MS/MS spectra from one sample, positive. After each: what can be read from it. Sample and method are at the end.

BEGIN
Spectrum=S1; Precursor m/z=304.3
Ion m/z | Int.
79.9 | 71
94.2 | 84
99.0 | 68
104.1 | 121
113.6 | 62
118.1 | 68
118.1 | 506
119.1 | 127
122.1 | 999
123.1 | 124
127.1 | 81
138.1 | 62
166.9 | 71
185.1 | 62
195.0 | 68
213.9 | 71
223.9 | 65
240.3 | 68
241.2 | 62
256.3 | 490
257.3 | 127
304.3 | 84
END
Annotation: Best ion formula, uncertain: C17H38NO3+. A better scan would help confirm this. RT = 23.7 min

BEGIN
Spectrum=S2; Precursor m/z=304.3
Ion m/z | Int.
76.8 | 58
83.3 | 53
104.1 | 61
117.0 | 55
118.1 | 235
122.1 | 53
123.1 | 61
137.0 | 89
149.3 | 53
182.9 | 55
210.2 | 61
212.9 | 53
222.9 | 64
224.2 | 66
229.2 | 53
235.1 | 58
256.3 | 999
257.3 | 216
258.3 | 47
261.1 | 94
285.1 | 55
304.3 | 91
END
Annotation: Best ion formula, uncertain: C17H38NO3+. A better scan would help confirm this. RT = 23.8 min

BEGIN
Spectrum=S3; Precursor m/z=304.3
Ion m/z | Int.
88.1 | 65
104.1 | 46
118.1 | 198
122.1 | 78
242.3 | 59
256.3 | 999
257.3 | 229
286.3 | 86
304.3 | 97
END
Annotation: Best ion formula, uncertain: C17H38NO3+. A better scan would help confirm this. RT = 23.9 min

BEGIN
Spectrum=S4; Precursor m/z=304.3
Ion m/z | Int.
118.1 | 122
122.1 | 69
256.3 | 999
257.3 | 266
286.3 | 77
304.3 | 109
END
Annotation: Best ion formula, uncertain: C17H38NO3+. A better scan would help confirm this. RT = 24.1 min

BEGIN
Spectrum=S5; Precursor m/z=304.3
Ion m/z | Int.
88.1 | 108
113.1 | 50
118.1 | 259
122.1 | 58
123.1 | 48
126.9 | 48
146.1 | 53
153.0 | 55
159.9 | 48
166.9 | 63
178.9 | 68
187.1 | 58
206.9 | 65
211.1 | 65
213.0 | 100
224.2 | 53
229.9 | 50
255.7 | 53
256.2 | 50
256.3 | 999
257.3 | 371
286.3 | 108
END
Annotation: Best ion formula, uncertain: C17H38NO3+. A better scan would help confirm this. RT = 24.1 min

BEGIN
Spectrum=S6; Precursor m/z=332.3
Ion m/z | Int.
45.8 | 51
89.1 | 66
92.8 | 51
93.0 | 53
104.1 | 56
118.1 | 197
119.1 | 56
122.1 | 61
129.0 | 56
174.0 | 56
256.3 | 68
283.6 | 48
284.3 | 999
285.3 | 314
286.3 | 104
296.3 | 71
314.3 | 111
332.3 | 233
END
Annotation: Best ion formula, uncertain: C19H42NO3+. A better scan would help confirm this. RT = 25.9 min.
Candidates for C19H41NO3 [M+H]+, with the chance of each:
- CCCCCCCCCCCCCCC[N+]([O-])(CCO)CCO (in silico) 13%
- none of these 87%

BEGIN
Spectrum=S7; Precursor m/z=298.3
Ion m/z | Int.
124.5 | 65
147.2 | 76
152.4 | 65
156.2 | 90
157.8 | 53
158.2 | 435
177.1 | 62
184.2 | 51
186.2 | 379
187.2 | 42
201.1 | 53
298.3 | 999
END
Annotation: Best ion formula, uncertain: C20H44N+. A better scan would help confirm this. RT = 27.0 min

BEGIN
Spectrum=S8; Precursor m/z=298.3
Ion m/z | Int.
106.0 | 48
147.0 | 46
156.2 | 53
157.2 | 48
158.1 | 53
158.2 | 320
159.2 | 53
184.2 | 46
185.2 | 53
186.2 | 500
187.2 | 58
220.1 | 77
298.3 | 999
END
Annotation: Best ion formula, uncertain: C20H44N+. A better scan would help confirm this. RT = 27.1 min

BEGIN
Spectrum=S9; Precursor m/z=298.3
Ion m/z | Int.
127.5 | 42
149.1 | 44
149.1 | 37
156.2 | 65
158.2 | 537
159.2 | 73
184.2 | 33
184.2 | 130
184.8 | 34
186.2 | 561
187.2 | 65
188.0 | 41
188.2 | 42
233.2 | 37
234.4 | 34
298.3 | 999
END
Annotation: Best ion formula, uncertain: C20H44N+. A better scan would help confirm this. RT = 27.1 min

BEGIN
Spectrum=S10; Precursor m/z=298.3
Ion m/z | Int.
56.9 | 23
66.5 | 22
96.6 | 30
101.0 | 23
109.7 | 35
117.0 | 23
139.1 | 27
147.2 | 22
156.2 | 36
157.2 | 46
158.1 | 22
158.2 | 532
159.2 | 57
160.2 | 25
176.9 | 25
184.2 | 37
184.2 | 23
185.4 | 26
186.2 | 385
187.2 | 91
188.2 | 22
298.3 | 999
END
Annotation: Best ion formula, uncertain: C20H44N+. A better scan would help confirm this. RT = 27.1 min

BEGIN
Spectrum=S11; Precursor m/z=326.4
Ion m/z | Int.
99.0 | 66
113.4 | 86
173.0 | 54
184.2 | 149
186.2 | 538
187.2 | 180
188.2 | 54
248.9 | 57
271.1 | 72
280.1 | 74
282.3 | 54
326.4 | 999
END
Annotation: Best ion formula, uncertain: C22H48N+. A better scan would help confirm this. RT = 28.8 min

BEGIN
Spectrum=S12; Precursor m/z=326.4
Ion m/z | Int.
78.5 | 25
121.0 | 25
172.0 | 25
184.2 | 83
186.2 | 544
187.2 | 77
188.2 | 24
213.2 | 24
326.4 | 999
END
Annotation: Best ion formula, uncertain: C22H48N+. A better scan would help confirm this. RT = 28.8 min.
Candidates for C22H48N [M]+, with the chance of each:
- Didecyl-dimethylammonium, CCCCCCCCCC[N+](C)(C)CCCCCCCCCC 19%
- none of these 81%

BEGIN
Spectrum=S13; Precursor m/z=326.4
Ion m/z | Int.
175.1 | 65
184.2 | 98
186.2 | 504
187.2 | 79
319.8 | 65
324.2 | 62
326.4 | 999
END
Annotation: Best ion formula, uncertain: C22H48N+. A better scan would help confirm this. RT = 28.9 min.
Candidates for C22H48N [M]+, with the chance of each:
- Didecyl-dimethylammonium, CCCCCCCCCC[N+](C)(C)CCCCCCCCCC 23%
- none of these 77%

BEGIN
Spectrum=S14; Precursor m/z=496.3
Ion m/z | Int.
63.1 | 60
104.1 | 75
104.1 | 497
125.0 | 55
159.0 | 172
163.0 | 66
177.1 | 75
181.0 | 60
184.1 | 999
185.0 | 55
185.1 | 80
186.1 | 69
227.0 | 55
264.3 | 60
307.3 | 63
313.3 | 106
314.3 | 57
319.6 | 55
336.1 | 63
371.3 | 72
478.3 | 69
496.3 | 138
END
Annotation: Best ion formula, uncertain: C24H51NO7P+. Another ion of the same compound would help confirm this. RT = 32.4 min

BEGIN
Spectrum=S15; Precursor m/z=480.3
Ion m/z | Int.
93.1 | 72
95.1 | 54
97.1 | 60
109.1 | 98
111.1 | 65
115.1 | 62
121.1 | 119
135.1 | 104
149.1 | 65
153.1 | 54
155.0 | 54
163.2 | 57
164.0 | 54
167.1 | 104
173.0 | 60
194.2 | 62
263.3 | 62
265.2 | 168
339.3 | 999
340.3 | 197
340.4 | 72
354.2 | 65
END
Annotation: Best ion formula, uncertain: C23H47NO7P+. Likely class: Glycerophospholipids. A better scan would help confirm this. RT = 32.4 min

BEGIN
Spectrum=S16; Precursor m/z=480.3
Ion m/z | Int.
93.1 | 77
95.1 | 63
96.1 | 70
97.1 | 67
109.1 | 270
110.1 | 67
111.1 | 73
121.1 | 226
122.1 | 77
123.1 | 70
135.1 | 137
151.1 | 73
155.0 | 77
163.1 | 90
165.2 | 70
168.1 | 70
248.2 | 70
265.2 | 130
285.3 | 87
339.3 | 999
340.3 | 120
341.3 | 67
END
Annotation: Best ion formula, uncertain: C23H47NO7P+. A better scan would help confirm this. RT = 32.5 min

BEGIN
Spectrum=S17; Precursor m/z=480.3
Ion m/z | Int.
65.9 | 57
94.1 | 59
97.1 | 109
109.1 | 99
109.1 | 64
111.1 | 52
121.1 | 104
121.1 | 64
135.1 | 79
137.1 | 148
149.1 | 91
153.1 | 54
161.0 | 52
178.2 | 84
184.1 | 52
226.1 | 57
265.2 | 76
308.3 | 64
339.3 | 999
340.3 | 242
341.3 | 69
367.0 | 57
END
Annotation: Best ion formula, uncertain: C23H47NO7P+. A better scan would help confirm this. RT = 32.5 min

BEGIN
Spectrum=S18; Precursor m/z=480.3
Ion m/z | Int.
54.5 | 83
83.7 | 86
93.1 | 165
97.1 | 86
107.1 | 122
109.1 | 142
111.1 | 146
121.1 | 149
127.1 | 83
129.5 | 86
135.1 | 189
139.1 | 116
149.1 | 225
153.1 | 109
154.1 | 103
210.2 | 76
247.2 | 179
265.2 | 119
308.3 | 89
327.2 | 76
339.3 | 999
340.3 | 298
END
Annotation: C23H47NO7P+; most likely C23H46NO7P as [M+H]+. No structure assigned. Likely class: Glycerophospholipids. A better scan would help confirm this. RT = 32.5 min

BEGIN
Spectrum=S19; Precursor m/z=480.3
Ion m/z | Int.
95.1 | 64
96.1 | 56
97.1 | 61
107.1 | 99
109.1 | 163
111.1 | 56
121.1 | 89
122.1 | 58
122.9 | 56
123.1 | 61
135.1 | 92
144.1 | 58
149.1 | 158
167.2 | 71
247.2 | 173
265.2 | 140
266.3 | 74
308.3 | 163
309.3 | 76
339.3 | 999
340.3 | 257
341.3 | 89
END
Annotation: Best ion formula, uncertain: C23H47NO7P+. Likely class: Glycerophospholipids. A better scan would help confirm this. RT = 32.5 min

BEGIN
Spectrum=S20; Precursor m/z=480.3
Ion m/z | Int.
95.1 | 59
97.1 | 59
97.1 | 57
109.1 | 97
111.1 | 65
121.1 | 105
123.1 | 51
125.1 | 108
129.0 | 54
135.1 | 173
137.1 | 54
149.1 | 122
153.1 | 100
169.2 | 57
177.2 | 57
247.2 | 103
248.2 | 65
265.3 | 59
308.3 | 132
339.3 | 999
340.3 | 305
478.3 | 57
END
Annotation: C23H47NO7P+; most likely C23H46NO7P as [M+H]+. No structure assigned. Likely class: Glycerophospholipids. A better scan would help confirm this. RT = 32.6 min

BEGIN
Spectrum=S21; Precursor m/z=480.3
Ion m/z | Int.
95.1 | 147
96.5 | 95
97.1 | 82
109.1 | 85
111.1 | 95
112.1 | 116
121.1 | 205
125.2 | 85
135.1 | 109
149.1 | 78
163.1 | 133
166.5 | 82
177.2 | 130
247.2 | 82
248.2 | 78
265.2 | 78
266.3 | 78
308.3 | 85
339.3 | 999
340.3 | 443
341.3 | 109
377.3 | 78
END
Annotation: C23H47NO7P+; most likely C23H46NO7P as [M+H]+. No structure assigned. A better scan would help confirm this. RT = 32.6 min

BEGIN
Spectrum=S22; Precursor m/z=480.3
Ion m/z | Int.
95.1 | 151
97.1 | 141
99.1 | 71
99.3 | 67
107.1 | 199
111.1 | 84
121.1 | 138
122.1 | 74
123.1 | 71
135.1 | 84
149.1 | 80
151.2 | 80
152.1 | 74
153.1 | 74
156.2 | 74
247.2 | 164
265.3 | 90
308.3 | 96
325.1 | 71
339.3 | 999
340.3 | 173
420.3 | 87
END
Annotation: Best ion formula, uncertain: C23H47NO7P+. Likely class: Glycerophospholipids. A better scan would help confirm this. RT = 32.6 min

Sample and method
Source: Homo sapiens
Acquired on: maXis
Sample: material: sputum; clinical group: non-CF healthy; method: maXis instrument, HPLC
Data set: CF sputum HPLC CF v non-CF maxis
Tags: Cystic Fibrosis
Accession: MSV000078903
